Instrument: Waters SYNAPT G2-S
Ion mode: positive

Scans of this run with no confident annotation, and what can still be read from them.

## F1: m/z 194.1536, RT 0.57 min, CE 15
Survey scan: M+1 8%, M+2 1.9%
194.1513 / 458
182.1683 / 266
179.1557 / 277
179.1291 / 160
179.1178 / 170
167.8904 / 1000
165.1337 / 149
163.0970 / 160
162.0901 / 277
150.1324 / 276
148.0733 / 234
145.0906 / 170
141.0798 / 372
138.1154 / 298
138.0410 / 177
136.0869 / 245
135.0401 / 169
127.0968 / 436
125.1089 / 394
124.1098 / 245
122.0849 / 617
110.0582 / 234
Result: Ion formula probably C12H20NO+. This scan alone may not settle the call. Some main peaks are unassigned, so the spectrum may be mixed.

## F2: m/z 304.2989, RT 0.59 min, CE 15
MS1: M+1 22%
304.3010 / 905 precursor
290.1760 / 43
262.1779 / 58
250.9673 / 46
248.9807 / 53
213.2459 / 63
213.2397 / 134
212.2368 / 1000 C14H30N+ (C7H8 lost)
206.1224 / 100
Result: Tentatively Benzododecinium, CCCCCCCCCCCC[N+](C)(C)Cc1ccccc1 or a related isomer (C21H38N, [M]+).
Candidates for C21H38N [M]+, with the chance of each: Benzododecinium, CCCCCCCCCCCC[N+](C)(C)Cc1ccccc1 0.56 | other 0.44

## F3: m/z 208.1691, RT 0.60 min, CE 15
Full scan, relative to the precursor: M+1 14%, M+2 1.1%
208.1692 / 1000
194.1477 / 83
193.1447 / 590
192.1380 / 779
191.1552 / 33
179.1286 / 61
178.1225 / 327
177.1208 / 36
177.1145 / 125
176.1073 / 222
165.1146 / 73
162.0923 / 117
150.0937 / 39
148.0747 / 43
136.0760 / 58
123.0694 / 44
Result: Ion formula probably C13H22NO+. This ion alone may not settle the call.

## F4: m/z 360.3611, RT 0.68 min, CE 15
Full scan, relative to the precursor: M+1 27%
360.3628 / 1000 precursor
344.2404 / 26
333.2610 / 37
328.9619 / 38
328.3837 / 27
327.9593 / 48
325.9956 / 29
303.7106 / 28
269.3029 / 41
268.2987 / 583 C18H38N+ (C7H8 lost)
241.0894 / 56
240.2721 / 28
230.1369 / 31
195.8519 / 32
189.1096 / 29
175.9220 / 28
135.0324 / 28
119.0857 / 35 C9H11+
117.0719 / 29
109.1018 / 25 C8H13+
107.0871 / 27
Result: Tentatively Cetalkonium, CCCCCCCCCCCCCCCC[N+](C)(C)Cc1ccccc1 or a related isomer (C25H46N, [M]+).
Candidates for C25H46N [M]+, with the chance of each: Cetalkonium, CCCCCCCCCCCCCCCC[N+](C)(C)Cc1ccccc1 0.62 | benzyl-diethyl-tetradecylazanium, CCCCCCCCCCCCCC[N+](CC)(CC)Cc1ccccc1 0.03 | other 0.35

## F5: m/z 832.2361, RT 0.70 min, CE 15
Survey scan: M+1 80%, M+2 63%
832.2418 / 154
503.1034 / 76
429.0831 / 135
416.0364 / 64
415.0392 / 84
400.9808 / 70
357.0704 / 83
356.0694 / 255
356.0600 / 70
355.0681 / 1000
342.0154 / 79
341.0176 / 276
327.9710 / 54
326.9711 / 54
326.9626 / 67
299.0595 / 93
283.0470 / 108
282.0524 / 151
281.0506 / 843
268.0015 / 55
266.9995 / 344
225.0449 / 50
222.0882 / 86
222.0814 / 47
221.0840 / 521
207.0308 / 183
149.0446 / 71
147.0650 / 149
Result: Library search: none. No formula scored well. Fragments with one fitting formula: 149.0446 C5H9O5+, 147.0650 C6H11O4+.

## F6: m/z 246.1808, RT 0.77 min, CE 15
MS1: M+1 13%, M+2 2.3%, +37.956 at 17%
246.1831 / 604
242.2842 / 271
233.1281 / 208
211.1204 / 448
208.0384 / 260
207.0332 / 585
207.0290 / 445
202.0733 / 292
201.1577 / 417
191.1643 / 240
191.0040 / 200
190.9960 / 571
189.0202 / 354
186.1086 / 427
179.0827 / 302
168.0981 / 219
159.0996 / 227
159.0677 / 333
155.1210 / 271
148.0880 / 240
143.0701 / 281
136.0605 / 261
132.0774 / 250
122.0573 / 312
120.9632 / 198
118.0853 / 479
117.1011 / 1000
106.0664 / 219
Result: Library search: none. No formula scored well. Fragments with one fitting formula: 143.0701 C7H11O3+.

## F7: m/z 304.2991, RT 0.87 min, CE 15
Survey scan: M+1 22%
304.2982 / 943 precursor
293.2372 / 43
250.9655 / 56
230.9593 / 59
213.2415 / 150
212.2366 / 1000 C14H30N+ (C7H8 lost)
Result: Tentatively Benzododecinium, CCCCCCCCCCCC[N+](C)(C)Cc1ccccc1 or a related isomer (C21H38N, [M]+). Likely class: Benzene and substituted derivatives.
Candidates for C21H38N [M]+, with the chance of each: Benzododecinium, CCCCCCCCCCCC[N+](C)(C)Cc1ccccc1 0.56 | other 0.44

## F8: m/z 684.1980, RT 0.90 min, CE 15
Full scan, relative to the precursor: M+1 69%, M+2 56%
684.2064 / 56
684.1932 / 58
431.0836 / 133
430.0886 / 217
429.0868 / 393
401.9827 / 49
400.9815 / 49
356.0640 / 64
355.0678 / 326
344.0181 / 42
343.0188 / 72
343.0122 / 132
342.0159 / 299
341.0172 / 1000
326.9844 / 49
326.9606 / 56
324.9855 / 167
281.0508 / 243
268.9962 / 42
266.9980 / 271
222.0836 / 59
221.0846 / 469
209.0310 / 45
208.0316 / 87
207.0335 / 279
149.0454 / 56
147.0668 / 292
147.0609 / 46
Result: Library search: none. No formula scored well. Fragments with one fitting formula: 149.0454 C6H5N4O+, 147.0668 C7H7N4+.

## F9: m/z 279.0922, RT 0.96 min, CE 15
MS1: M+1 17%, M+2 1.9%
279.0922 / 303 precursor
202.0477 / 129
201.0465 / 1000 C12H10OP+ (C6H6 lost)
173.0516 / 145
128.0606 / 48
123.0000 / 54 C6H4OP+ (C12H12 lost)
Result: [M+H]+ of C18H15OP; best candidate, uncertain: Triphenylphosphine oxide, O=P(c1ccccc1)(c1ccccc1)c1ccccc1. Likely class: Benzene and substituted derivatives. This scan alone may not settle the call.
Candidates for C18H15OP [M+H]+, with the chance of each: Triphenylphosphine oxide, O=P(c1ccccc1)(c1ccccc1)c1ccccc1 0.70 | other 0.30

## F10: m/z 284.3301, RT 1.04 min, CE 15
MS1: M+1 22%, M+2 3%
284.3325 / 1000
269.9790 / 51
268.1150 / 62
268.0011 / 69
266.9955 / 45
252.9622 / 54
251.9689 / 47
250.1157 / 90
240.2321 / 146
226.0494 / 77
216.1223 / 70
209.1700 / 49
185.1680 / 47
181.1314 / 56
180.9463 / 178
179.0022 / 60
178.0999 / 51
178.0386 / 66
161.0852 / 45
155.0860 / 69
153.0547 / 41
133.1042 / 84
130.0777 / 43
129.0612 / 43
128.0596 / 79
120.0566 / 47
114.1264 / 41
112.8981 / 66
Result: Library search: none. No formula scored well.

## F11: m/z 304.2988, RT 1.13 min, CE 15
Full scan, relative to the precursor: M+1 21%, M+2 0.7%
304.2987 / 1000 precursor
279.2488 / 42
266.9964 / 57
250.9671 / 44
213.2412 / 145
213.2342 / 72
212.2381 / 961 C14H30N+ (C7H8 lost)
105.0680 / 48
Result: Tentatively Benzododecinium, CCCCCCCCCCCC[N+](C)(C)Cc1ccccc1 or a related isomer (C21H38N, [M]+). Likely class: Benzene and substituted derivatives.
Candidates for C21H38N [M]+, with the chance of each: Benzododecinium, CCCCCCCCCCCC[N+](C)(C)Cc1ccccc1 0.56 | other 0.44

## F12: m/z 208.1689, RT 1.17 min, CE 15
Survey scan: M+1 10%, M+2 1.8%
208.1689 / 1000 precursor
194.1473 / 86
193.1456 / 439 C12H19NO+•
193.1407 / 145
192.1391 / 807 C12H18NO+ (CH4 lost)
192.1338 / 217
179.1163 / 39
178.1237 / 468
177.1165 / 63
177.1085 / 68
176.1072 / 169
165.1141 / 53
162.0935 / 136
151.0993 / 48
136.0739 / 52
108.0790 / 34
Result: Ion formula probably C13H22NO+. This scan alone may not settle the call.

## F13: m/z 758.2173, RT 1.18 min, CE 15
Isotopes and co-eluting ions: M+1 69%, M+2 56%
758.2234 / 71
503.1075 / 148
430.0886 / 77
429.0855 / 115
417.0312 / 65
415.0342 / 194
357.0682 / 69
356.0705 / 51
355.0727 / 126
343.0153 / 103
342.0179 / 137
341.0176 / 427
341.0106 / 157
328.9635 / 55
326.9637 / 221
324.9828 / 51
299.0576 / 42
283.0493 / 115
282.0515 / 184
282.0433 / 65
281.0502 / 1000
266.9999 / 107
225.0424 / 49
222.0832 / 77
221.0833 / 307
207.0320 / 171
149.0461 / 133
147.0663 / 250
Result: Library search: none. No formula scored well. Fragments with one fitting formula: 149.0461 C6H5N4O+, 147.0663 C7H7N4+.

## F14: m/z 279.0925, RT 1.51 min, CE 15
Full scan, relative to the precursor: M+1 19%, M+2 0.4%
279.0926 / 415 precursor
202.0476 / 164
201.0455 / 1000 C12H10OP+ (C6H6 lost)
183.0376 / 59
173.0502 / 147
171.0360 / 124
154.0777 / 46
154.0735 / 44
Result: [M+H]+ of C18H15OP; best candidate, uncertain: Triphenylphosphine oxide, O=P(c1ccccc1)(c1ccccc1)c1ccccc1. This scan alone may not settle the call.
Candidates for C18H15OP [M+H]+, with the chance of each: Triphenylphosphine oxide, O=P(c1ccccc1)(c1ccccc1)c1ccccc1 0.70 | other 0.30

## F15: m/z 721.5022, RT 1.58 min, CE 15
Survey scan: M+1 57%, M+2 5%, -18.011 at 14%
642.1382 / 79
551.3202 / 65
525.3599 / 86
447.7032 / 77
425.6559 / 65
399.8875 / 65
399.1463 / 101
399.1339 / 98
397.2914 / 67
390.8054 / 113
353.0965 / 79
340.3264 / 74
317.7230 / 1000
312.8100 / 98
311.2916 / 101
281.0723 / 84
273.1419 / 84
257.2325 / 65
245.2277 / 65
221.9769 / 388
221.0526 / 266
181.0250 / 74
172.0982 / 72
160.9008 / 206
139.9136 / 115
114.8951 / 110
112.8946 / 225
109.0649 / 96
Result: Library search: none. No formula scored well. Fragments with one fitting formula: 109.0649 C7H9O+.

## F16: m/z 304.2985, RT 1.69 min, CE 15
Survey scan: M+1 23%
304.2994 / 1000 precursor
267.0025 / 30
262.1797 / 33
256.2642 / 83
250.9649 / 40
213.2388 / 90
213.2346 / 39
212.2372 / 686 C14H30N+ (C7H8 lost)
154.1571 / 35
128.9986 / 49
Result: Tentatively Benzododecinium, CCCCCCCCCCCC[N+](C)(C)Cc1ccccc1 or a related isomer (C21H38N, [M]+).
Candidates for C21H38N [M]+, with the chance of each: Benzododecinium, CCCCCCCCCCCC[N+](C)(C)Cc1ccccc1 0.56 | other 0.44

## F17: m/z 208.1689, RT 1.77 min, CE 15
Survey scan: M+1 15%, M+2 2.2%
208.1729 / 394
208.1680 / 886 precursor
194.1471 / 56
193.1455 / 746 C12H19NO+•
192.1380 / 1000 C12H18NO+ (CH4 lost)
178.1227 / 500 C11H16NO+ (C2H6 lost)
177.1148 / 141
177.1098 / 68
176.1098 / 129
176.1044 / 117
165.1425 / 45
165.1176 / 57
162.0908 / 106
135.0836 / 71
134.0641 / 43
Result: Ion formula probably C13H22NO+.
Candidates for C13H21NO [M+H]+, with the chance of each: CC(C)(C)c1ccc(O)c(C(C)(C)C)n1 (in silico) 0.13 | other 0.87

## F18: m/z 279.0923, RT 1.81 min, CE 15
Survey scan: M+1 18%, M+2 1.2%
279.0927 / 364 precursor
202.0509 / 42
202.0460 / 45
201.0462 / 1000 C12H10OP+ (C6H6 lost)
183.0330 / 52
173.0509 / 140
171.0373 / 114
Result: [M+H]+ of C18H15OP; best candidate, uncertain: Triphenylphosphine oxide, O=P(c1ccccc1)(c1ccccc1)c1ccccc1. This scan alone may not settle the call.
Candidates for C18H15OP [M+H]+, with the chance of each: Triphenylphosphine oxide, O=P(c1ccccc1)(c1ccccc1)c1ccccc1 0.58 | 2-diphenylphosphanylphenol, Oc1ccccc1P(c1ccccc1)c1ccccc1 0.04 | other 0.38

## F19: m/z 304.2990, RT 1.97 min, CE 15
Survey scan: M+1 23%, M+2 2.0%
304.3003 / 677 precursor
290.1795 / 42
290.1717 / 70
287.1809 / 47
272.7074 / 41
265.9289 / 49
262.1815 / 201
260.0009 / 72
250.9695 / 109
248.9879 / 50
244.1674 / 47
243.1523 / 44
216.1241 / 70
213.2395 / 227
212.2373 / 1000 C14H30N+ (C7H8 lost)
206.1201 / 86
206.1122 / 44
205.1366 / 40
204.0912 / 42
199.0311 / 96
188.1061 / 68
187.0831 / 63
178.9626 / 45
157.1007 / 40
147.1137 / 49
119.0854 / 51 C9H11+ (C12H27N lost)
Result: Tentatively Benzododecinium, CCCCCCCCCCCC[N+](C)(C)Cc1ccccc1 or a related isomer (C21H38N, [M]+). Likely class: Benzene and substituted derivatives.
Candidates for C21H38N [M]+, with the chance of each: Benzododecinium, CCCCCCCCCCCC[N+](C)(C)Cc1ccccc1 0.56 | other 0.44
